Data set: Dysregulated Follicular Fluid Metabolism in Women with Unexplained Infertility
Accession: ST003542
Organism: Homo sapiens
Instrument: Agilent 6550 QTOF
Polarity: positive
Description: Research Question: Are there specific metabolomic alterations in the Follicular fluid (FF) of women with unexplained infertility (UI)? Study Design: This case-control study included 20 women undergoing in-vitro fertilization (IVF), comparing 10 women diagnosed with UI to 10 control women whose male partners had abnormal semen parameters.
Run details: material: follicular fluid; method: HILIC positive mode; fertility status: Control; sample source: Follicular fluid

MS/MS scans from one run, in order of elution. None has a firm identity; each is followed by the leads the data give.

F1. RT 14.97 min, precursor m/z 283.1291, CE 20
strong (>30%): 130.0481 [C5H8NO3+] 176.0724 [C7H14NO2S+] 279.1346
medium (5-30%): 100.0752 [C5H10NO+] 101.0710 [C4H9N2O+] 102.0528 132.0636 [C5H10NO3+] 135.0091 145.0957 [C6H13N2O2+] 159.0457 [C7H11O2S+] 160.0540 202.0876 [C9H16NO2S+] 212.0914 238.1069 247.1085 [C10H19N2O3S+] 266.1008 280.1348 283.1288 [precursor]
Annotation: C10H23N2O5S+; most likely C10H22N2O5S as [M+H]+. No structure assigned. A better scan would help confirm this.

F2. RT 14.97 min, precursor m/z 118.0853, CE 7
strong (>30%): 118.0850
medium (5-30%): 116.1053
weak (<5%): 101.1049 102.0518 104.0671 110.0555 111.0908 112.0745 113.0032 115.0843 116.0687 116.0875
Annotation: Composition C5H12NO2+; not identified further. A better scan would help confirm this.

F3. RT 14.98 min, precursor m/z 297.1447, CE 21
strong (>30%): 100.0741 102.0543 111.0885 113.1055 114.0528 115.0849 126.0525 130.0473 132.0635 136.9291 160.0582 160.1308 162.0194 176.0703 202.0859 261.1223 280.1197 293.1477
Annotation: Small ions: 132.0635 C5H10NO3+, 115.0849 C5H11N2O+, 113.1055 C6H13N2+, 102.0543 C4H8NO2+.

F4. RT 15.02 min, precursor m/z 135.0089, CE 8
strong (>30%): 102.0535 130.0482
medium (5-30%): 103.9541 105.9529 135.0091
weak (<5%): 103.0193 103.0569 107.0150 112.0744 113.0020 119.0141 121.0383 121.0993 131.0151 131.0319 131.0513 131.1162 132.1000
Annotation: Unknown.

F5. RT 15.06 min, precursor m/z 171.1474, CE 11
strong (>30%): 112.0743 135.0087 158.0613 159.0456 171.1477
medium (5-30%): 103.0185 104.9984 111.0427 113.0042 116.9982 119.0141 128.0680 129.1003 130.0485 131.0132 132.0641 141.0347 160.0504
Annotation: Precursor loses C3H6 to 129.1003, C3H9N to 112.0743.

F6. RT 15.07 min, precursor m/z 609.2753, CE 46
strong (>30%): 174.0896 [C11H12NO+] 195.0622 395.1926 [C23H27N2O4+]
medium (5-30%): 143.0798 [C6H11N2O2+] 196.0649 227.1140 231.0398 265.1311 [C17H17N2O+] 266.1033 [C16H14N2O2+•] 362.8062 363.1661 [C22H23N2O3+] 365.1806 [C19H27NO6+•] 368.8090 384.7877 393.1734 [C20H27NO7+•] 396.1967 397.2069 607.2593
Annotation: Composition C33H41N2O9+; not identified further.

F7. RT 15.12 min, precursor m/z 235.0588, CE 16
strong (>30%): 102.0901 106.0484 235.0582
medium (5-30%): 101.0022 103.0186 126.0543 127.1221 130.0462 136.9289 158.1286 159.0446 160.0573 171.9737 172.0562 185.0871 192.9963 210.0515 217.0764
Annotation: Small ions: 126.0543 C6H8NO2+, 106.0484 C3H8NO3+.

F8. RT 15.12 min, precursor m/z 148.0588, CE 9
strong (>30%): 102.0535 [C4H8NO2+] 130.0482 [C5H8NO3+]
medium (5-30%): 103.0191 103.9538 104.9974 105.9534 108.0424 112.0741 116.9983 119.0145 131.0134 131.0519 136.0372 141.0356 148.0590 [precursor]
weak (<5%): 111.0540 129.1012 146.0651
Annotation: [M+H]+ of C5H9NO4; best candidate, uncertain: glutamic acid, NC(CCC(=O)O)C(=O)O. Class: Carboxylic acids and derivatives. A better scan would help confirm this.
Chance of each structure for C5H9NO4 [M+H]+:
- glutamic acid, NC(CCC(=O)O)C(=O)O (0.67)
- none of these (0.33)

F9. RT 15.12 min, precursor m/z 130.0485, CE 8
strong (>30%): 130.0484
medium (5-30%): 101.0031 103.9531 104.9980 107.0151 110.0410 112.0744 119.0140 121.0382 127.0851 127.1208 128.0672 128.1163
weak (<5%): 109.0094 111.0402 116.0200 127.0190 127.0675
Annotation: Best ion formula, uncertain: C5H8NO3+. A better scan would help confirm this.

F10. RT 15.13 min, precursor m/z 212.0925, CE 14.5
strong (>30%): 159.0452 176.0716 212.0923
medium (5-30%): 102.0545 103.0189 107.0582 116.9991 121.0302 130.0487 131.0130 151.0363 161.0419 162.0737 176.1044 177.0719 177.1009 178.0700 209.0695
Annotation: Precursor loses 2 H2O to 176.0716, C3H9NO2 to 121.0302. Small ions: 130.0487 C5H8NO3+, 102.0545 C4H8NO2+. Formula candidates: C7H18NO4S+, score 0.33.

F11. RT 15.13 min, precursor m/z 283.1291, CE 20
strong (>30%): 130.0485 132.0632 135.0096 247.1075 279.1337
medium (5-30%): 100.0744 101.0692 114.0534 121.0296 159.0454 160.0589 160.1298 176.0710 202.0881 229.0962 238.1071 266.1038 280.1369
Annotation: Reads as metal adduct ion.

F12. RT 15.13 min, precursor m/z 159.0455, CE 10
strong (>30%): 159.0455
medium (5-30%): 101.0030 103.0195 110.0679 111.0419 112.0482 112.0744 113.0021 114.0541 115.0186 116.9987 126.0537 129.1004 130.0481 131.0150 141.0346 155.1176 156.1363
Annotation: Precursor loses H2O to 141.0346, C2H4 to 131.0150, C3H6 to 116.9987, CH4S to 111.0419.

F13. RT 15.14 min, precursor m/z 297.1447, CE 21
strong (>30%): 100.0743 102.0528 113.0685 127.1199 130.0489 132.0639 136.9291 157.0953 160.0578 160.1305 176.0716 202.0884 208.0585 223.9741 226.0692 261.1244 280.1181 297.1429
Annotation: Precursor loses NH3 to 280.1181, 2 H2O to 261.1244. Small ions: 132.0639 C5H10NO3+, 130.0489 C5H8NO3+. Formula candidates: C11H25N2O5S+, score 0.24.

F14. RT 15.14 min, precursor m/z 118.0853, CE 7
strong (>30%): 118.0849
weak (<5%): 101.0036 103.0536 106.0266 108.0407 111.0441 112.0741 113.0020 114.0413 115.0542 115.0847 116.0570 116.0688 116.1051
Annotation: Best ion formula, uncertain: C5H12NO2+.

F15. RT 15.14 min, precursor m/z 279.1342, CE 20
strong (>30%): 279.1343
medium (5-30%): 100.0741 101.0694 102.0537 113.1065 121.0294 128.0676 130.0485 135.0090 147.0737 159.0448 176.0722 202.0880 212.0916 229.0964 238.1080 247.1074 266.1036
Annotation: Precursor loses CH4O to 247.1074. Small ions: 130.0485 C5H8NO3+, 113.1065 C6H13N2+, 102.0537 C4H8NO2+, 101.0694 C4H9N2O+.

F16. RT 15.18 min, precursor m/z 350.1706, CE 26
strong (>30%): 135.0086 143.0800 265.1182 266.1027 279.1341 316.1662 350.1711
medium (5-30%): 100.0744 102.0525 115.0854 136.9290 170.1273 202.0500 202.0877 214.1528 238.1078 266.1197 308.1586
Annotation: Precursor loses C2H2O to 308.1586. Small ions: 143.0800 C6H11N2O2+, 115.0854 C5H11N2O+.

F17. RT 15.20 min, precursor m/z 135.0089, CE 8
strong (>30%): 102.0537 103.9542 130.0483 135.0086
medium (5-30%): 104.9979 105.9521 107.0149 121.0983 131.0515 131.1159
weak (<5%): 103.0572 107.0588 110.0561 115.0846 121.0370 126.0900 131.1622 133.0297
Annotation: Unassigned.

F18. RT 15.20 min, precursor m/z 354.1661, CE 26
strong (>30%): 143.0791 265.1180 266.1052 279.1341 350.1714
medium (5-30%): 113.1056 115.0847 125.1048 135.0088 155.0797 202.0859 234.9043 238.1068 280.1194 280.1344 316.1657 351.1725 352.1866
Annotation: Precursor loses C2H5NO2 to 279.1341. Small ions: 115.0847 C5H11N2O+, 113.1056 C6H13N2+.

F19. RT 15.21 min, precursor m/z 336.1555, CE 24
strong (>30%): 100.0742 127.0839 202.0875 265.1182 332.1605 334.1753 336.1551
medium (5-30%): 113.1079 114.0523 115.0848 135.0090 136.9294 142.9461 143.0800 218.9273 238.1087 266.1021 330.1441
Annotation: Small ions: 143.0800 C6H11N2O2+, 115.0848 C5H11N2O+.

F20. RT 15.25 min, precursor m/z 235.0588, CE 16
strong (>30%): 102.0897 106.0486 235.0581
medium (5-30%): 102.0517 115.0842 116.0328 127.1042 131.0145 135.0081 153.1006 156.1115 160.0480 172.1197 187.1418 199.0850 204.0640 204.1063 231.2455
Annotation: Small ions: 116.0328 C4H6NO3+, 106.0486 C3H8NO3+.

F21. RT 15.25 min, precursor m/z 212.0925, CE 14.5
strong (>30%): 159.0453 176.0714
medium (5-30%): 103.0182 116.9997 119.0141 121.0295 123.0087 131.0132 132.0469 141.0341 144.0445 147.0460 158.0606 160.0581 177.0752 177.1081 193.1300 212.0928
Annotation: Precursor loses 2 H2O to 176.0714, 3 H2O to 158.0606, C3H9NO2 to 121.0295.

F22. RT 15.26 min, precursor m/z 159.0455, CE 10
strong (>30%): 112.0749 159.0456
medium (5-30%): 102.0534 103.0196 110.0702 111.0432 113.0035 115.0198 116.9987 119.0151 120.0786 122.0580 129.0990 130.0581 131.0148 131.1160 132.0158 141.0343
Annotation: Precursor loses H2O to 141.0343, C2H4 to 131.0148, C3H6 to 116.9987, CH4S to 111.0432. Small ions: 112.0749 C6H10NO+, 110.0702 C5H8N3+.

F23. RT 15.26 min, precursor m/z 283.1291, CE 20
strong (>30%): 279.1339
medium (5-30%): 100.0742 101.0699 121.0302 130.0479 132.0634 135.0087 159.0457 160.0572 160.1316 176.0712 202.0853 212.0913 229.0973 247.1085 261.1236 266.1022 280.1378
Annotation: Best ion formula, uncertain: C10H23N2O5S+. A better scan would help confirm this.

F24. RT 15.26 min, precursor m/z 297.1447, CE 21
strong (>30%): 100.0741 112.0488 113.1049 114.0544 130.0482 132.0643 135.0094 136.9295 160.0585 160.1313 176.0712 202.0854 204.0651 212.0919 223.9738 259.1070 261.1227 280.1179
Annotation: Precursor loses NH3 to 280.1179, 2 H2O to 261.1227. Small ions: 132.0643 C5H10NO3+, 130.0482 C5H8NO3+, 114.0544 C5H8NO2+, 112.0488 C4H6N3O+.

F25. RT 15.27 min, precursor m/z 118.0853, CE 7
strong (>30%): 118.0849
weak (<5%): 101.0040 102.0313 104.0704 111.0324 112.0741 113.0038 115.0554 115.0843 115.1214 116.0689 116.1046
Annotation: Composition C5H12NO2+; not identified further. A better scan would help confirm this.
